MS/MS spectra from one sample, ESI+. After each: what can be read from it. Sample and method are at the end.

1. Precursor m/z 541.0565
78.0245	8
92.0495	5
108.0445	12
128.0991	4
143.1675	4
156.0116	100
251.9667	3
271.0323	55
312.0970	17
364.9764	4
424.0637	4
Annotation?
Possibly a dimer of the ion at 271.0323. Fragments with one fitting formula: 108.0445 C6H6NO+, 92.0495 C6H6N+. No confident formula. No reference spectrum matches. Observed at 146 s.

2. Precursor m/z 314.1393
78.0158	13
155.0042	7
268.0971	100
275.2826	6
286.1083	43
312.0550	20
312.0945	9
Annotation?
[M+H]+ of C18H19NO4; best candidate, uncertain: Coumarin 314, CCOC(=O)c1cc2cc3c4c(c2oc1=O)CCCN4CCC3. Confidence 0.62. Observed at 307 s.
Chance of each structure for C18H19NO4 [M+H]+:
- Coumarin 314, CCOC(=O)c1cc2cc3c4c(c2oc1=O)CCCN4CCC3 62%
- CCOC(=O)c1c(-c2ccccc2)c(C(C)=O)c(=O)n(C)c1C 3%
- something else 35%
Peaks:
- 268.0971 = C16H14NO3+ (C2H6O lost)
- 286.1083 = C16H16NO4+ (C2H4 lost)

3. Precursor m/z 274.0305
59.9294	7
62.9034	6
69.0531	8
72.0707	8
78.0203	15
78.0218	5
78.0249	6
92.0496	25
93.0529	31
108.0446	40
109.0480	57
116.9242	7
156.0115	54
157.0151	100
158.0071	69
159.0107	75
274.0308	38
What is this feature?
Fragments with one fitting formula: 108.0446 C6H6NO+, 92.0496 C6H6N+. No confident formula. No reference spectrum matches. Observed at 145 s.

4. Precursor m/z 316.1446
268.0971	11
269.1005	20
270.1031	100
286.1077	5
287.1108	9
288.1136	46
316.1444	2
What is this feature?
Mass differences fit C2H4 to 288.1136, C2H6O to 270.1031. Tentative formulas, best first: C20H18N3O+, score 0.76. If right, neutral C20H17N3O, [M+H]+. Under C20H18N3O+: fragment formulas: 288.1136 C18H14N3O+, 270.1031 C18H12N3+. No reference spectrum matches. Observed at 276 s.

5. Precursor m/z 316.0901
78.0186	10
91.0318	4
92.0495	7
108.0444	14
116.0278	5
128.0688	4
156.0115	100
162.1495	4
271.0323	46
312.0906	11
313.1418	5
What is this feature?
Mass differences fit C2H7N to 271.0323. Fragments with one fitting formula: 108.0444 C6H6NO+, 92.0495 C6H6N+. No confident formula. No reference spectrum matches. Observed at 146 s.

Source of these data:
Acquired on: Q Exactive
Run type: pooled QC
Study: Pharm vs Control Skin study
Repository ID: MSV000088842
